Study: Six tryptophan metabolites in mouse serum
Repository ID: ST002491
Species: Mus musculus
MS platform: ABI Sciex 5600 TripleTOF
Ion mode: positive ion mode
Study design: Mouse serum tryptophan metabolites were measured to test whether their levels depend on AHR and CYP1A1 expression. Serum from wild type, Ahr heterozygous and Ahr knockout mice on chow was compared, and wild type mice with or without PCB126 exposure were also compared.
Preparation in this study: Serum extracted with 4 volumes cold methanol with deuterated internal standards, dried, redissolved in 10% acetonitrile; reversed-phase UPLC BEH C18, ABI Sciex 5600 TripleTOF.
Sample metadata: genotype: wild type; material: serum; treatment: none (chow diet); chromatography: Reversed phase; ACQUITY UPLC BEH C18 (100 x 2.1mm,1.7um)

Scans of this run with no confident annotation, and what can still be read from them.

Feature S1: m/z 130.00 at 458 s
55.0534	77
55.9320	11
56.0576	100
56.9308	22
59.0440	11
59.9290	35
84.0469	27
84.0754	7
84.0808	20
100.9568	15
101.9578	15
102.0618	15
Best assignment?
Reads as inorganic or metal-containing ion. This scan alone may not settle the call.

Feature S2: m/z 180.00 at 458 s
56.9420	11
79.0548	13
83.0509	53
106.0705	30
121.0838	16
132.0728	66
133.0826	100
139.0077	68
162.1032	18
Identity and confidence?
Reads as inorganic or metal-containing ion. This scan alone may not settle the call.

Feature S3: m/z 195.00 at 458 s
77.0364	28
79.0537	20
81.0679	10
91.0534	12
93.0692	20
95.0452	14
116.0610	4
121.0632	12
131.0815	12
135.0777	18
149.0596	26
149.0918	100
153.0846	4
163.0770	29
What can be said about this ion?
Formula: undetermined. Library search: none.
